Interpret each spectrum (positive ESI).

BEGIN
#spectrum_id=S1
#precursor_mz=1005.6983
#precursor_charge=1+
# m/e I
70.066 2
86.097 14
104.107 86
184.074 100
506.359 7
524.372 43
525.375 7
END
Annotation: Fragments with one fitting formula: 104.107 C5H14NO+, 86.097 C5H12N+. Possible markers: 104.107 (choline). It comes off at 6.8 min.

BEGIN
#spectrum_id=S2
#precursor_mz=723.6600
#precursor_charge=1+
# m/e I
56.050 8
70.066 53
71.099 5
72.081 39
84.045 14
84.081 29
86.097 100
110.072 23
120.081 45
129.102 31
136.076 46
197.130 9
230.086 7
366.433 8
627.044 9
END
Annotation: Fragments with one fitting formula: 136.076 C8H10NO+, 120.081 C8H10N+, 86.097 C5H12N+, 84.081 C5H10N+, 84.045 C4H6NO+, 72.081 C4H10N+, 70.066 C4H8N+, 56.050 C3H6N+. Possible markers: 136.076 (tyrosine immonium), 120.081 (phenylalanine immonium), 86.097 (leucine or isoleucine immonium). It comes off at 5.6 min.

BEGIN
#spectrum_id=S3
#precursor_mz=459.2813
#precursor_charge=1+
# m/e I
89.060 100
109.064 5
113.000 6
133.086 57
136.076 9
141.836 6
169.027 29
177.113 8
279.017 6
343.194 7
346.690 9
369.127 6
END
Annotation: Likely decaethylene glycol, OCCOCCOCCOCCOCCOCCOCCOCCOCCOCCO (C20H42O11, [M+H]+). This scan alone may not settle the call. (p = 0.74). It comes off at 7.6 min.
Possible structures for C20H42O11 [M+H]+ (probability): 74% decaethylene glycol, OCCOCCOCCOCCOCCOCCOCCOCCOCCOCCO; 26% other
Peak formulas, by exact mass: 89.060: C4H9O2+ from *CCOCCO; 133.086: C6H13O3+ from *CCOCCOCCO; 177.113: C8H17O4+ from *CCOCCOCCOCCO

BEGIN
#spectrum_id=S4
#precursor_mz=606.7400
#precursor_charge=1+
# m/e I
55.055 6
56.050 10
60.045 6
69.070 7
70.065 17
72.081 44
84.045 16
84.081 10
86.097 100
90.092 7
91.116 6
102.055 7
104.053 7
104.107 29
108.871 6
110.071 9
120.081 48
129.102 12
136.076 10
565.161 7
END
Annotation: Fragments with one fitting formula: 136.076 C8H10NO+, 120.081 C8H10N+, 110.071 C5H8N3+, 104.107 C5H14NO+, 102.055 C4H8NO2+, 90.092 C4H12NO+, 86.097 C5H12N+, 84.081 C5H10N+, 84.045 C4H6NO+, 72.081 C4H10N+, 70.065 C4H8N+, 69.070 C5H9+, 60.045 C2H6NO+, 56.050 C3H6N+, 55.055 C4H7+. Possible markers: 120.081 (phenylalanine immonium), 104.107 (choline), 86.097 (leucine or isoleucine immonium). It comes off at 5.6 min.

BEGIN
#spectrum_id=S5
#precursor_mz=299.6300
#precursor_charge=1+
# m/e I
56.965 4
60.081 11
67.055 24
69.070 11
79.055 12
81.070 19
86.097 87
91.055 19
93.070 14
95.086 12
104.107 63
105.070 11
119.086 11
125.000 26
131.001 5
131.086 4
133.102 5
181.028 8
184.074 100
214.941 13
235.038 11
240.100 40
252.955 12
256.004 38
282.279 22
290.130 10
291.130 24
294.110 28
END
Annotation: Fragments with one fitting formula: 95.086 C7H11+, 93.070 C7H9+, 91.055 C7H7+, 86.097 C5H12N+, 81.070 C6H9+, 79.055 C6H7+, 69.070 C5H9+, 67.055 C5H7+, 60.081 C3H10N+. Possible markers: 91.055 (benzyl or tropylium). It comes off at 6.0 min.

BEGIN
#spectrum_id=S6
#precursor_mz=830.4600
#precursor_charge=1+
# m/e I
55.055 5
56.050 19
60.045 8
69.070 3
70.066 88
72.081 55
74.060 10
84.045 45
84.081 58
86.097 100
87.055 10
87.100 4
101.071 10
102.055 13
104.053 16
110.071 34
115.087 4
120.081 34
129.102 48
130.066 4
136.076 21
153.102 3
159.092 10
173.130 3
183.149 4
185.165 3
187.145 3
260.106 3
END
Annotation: Fragments with one fitting formula: 159.092 C10H11N2+, 136.076 C8H10NO+, 120.081 C8H10N+, 110.071 C5H8N3+, 102.055 C4H8NO2+, 101.071 C4H9N2O+, 87.055 C3H7N2O+, 86.097 C5H12N+, 84.081 C5H10N+, 84.045 C4H6NO+, 74.060 C3H8NO+, 72.081 C4H10N+, 70.066 C4H8N+, 60.045 C2H6NO+, 56.050 C3H6N+. Possible markers: 136.076 (tyrosine immonium), 120.081 (phenylalanine immonium), 110.071 (histidine immonium). It comes off at 5.3 min.

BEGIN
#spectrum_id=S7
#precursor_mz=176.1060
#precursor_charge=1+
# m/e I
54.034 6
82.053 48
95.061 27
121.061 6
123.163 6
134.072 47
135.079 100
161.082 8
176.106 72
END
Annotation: Fragments with one fitting formula: 161.082 C8H9N4+, 134.072 C7H8N3+, 54.034 C3H4N+. It comes off at 10.9 min.

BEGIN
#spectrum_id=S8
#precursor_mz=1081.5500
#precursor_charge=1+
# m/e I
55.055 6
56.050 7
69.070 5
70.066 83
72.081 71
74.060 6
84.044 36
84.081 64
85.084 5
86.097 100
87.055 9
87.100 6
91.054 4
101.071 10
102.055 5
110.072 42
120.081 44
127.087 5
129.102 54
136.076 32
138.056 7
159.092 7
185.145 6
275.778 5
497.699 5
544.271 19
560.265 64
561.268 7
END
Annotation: Fragments with one fitting formula: 159.092 C10H11N2+, 138.056 C7H8NO2+, 136.076 C8H10NO+, 120.081 C8H10N+, 110.072 C5H8N3+, 102.055 C4H8NO2+, 101.071 C4H9N2O+, 87.055 C3H7N2O+, 86.097 C5H12N+, 84.081 C5H10N+, 84.044 C4H6NO+, 74.060 C3H8NO+, 72.081 C4H10N+, 70.066 C4H8N+, 69.070 C5H9+, 56.050 C3H6N+, 55.055 C4H7+. Possible markers: 136.076 (tyrosine immonium), 120.081 (phenylalanine immonium), 110.072 (histidine immonium). It comes off at 4.7 min.

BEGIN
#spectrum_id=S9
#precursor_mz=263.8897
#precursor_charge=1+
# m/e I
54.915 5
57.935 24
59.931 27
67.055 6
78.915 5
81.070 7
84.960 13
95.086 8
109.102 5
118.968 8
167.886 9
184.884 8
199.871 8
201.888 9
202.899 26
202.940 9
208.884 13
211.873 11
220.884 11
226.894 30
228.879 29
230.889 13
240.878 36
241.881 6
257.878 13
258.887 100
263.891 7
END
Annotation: Likely inorganic or metal-containing ion. (p = 0.80). It comes off at 11.9 min.

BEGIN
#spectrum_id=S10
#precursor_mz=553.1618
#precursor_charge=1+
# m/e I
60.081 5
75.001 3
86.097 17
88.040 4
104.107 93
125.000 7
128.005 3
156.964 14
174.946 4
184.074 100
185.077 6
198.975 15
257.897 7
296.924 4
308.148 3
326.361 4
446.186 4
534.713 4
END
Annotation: Fragments with one fitting formula: 104.107 C5H14NO+, 86.097 C5H12N+. Possible markers: 104.107 (choline). It comes off at 7.6 min.

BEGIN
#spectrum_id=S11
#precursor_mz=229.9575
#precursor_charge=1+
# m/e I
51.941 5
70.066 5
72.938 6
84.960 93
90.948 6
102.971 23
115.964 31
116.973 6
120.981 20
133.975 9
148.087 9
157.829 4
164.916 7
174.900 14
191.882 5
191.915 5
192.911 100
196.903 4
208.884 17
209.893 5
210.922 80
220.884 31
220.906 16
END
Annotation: Likely inorganic or metal-containing ion. (p = 0.80). It comes off at 11.9 min.

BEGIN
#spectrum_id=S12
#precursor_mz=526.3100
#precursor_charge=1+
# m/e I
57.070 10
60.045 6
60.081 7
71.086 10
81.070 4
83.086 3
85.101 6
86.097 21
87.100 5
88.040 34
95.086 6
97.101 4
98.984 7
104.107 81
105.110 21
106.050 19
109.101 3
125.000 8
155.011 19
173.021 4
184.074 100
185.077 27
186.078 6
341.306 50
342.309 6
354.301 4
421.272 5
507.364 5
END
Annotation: Fragments with one fitting formula: 106.050 C3H8NO3+, 104.107 C5H14NO+, 95.086 C7H11+, 88.040 C3H6NO2+, 86.097 C5H12N+, 85.101 C6H13+, 71.086 C5H11+, 60.081 C3H10N+, 60.045 C2H6NO+, 57.070 C4H9+. Possible markers: 104.107 (choline). It comes off at 6.8 min.

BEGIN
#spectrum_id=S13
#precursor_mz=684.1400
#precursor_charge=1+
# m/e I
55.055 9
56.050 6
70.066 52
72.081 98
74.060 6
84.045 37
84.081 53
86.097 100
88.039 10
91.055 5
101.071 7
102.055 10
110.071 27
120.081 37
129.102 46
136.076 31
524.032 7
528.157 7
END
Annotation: Ranked ion formulas (unconfirmed): C22H31N5O18P+ (100% of fragment height). Fragments with one fitting formula: 136.076 C8H10NO+, 120.081 C8H10N+, 110.071 C5H8N3+, 102.055 C4H8NO2+, 101.071 C4H9N2O+, 91.055 C7H7+, 88.039 C3H6NO2+, 86.097 C5H12N+, 84.081 C5H10N+, 84.045 C4H6NO+, 74.060 C3H8NO+, 72.081 C4H10N+, 70.066 C4H8N+, 56.050 C3H6N+, 55.055 C4H7+. Possible markers: 136.076 (tyrosine immonium), 120.081 (phenylalanine immonium), 110.071 (histidine immonium). It comes off at 5.3 min.

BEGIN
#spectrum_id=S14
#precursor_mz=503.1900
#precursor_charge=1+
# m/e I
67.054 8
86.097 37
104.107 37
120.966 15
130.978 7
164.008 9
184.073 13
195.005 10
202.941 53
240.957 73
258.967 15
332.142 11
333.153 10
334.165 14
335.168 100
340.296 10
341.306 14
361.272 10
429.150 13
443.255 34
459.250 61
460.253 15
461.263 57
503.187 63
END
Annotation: Fragments with one fitting formula: 104.107 C5H14NO+, 86.097 C5H12N+, 67.054 C5H7+. Possible markers: 104.107 (choline). It comes off at 6.7 min.

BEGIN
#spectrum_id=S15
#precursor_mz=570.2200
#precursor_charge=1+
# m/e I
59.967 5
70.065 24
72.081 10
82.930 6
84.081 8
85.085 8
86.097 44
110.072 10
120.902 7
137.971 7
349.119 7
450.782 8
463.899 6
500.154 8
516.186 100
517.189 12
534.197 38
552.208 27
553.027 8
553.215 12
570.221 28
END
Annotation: Ranked ion formulas (unconfirmed): C27H32N5O9+ (63% of fragment height). Fragments with one fitting formula: 110.072 C5H8N3+, 86.097 C5H12N+, 84.081 C5H10N+, 72.081 C4H10N+, 70.065 C4H8N+. Possible markers: 86.097 (leucine or isoleucine immonium), 70.065 (proline immonium). It comes off at 4.7 min.

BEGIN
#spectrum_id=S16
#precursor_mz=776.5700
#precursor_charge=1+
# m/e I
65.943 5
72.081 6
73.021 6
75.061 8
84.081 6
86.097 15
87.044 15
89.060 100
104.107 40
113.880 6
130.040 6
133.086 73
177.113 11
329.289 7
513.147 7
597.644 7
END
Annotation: Ion formula probably C38H82NO14+. (p = 0.59). It comes off at 6.9 min.
Peak formulas, by exact mass: 87.044: C4H7O2+; 89.060: C4H9O2+; 133.086: C6H13O3+; 177.113: C8H17O4+

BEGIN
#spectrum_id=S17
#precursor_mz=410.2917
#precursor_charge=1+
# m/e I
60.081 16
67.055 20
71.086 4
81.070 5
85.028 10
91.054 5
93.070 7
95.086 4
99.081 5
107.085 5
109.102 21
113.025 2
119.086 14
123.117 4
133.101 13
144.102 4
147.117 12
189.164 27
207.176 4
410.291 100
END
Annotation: Ion C23H40NO5+, likely [M+H]+ of C23H39NO5; structure open. (p = 0.80). It comes off at 5.1 min.
Peak formulas, by exact mass: 60.081: C3H10N+; 67.055: C5H7+; 71.086: C5H11+; 81.070: C6H9+; 85.028: C4H5O2+; 91.054: C7H7+; 93.070: C7H9+; 95.086: C7H11+; 99.081: C6H11O+; 107.085: C8H11+; 109.102: C8H13+; 119.086: C9H11+; 123.117: C9H15+; 133.101: C10H13+; 144.102: C7H14NO2+; 147.117: C11H15+; 189.164: C14H21+; 410.291: C23H40NO5+ precursor

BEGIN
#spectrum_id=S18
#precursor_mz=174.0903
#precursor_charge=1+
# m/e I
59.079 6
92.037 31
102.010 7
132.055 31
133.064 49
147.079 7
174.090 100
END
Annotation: Precursor loses HCN to 147.079. Fragments with one fitting formula: 132.055 C7H6N3+. It comes off at 11.6 min.

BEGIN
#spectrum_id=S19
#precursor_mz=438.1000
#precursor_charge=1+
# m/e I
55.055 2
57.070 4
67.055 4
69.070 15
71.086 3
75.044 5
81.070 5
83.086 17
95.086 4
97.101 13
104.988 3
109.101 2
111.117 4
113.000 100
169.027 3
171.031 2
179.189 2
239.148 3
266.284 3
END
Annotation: Fragments with one fitting formula: 97.101 C7H13+, 83.086 C6H11+, 69.070 C5H9+. It comes off at 7.8 min.

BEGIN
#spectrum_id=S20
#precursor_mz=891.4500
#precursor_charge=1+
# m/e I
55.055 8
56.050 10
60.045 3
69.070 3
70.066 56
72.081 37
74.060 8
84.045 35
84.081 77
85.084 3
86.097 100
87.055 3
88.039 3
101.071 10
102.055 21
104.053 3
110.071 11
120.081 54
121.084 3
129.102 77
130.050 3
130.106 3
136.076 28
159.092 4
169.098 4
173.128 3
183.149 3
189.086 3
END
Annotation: Fragments with one fitting formula: 136.076 C8H10NO+, 120.081 C8H10N+, 110.071 C5H8N3+, 102.055 C4H8NO2+, 101.071 C4H9N2O+, 86.097 C5H12N+, 84.081 C5H10N+, 84.045 C4H6NO+, 74.060 C3H8NO+, 72.081 C4H10N+, 70.066 C4H8N+, 56.050 C3H6N+, 55.055 C4H7+. Possible markers: 136.076 (tyrosine immonium), 120.081 (phenylalanine immonium), 86.097 (leucine or isoleucine immonium). It comes off at 5.1 min.

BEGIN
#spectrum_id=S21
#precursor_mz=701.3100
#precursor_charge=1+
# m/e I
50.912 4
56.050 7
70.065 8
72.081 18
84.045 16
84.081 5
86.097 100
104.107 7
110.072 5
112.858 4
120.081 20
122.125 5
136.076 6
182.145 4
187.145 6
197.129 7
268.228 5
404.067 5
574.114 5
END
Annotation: Ranked ion formulas (unconfirmed): C43H40F3N4O2+ (82% of fragment height). Fragments with one fitting formula: 120.081 C8H10N+, 104.107 C5H14NO+, 86.097 C5H12N+, 84.045 C4H6NO+, 72.081 C4H10N+, 70.065 C4H8N+, 56.050 C3H6N+. Possible markers: 120.081 (phenylalanine immonium), 86.097 (leucine or isoleucine immonium), 84.045 (glutamate or glutamine fragment). It comes off at 6.5 min.

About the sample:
Species: Mus musculus
MS platform: Q Exactive
Preparation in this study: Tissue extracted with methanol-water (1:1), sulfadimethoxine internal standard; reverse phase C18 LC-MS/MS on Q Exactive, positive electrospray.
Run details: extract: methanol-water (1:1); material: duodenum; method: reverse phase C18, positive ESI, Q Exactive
Study: ABX 3D Mouse Plates 1-16
Tags: 3DMouse
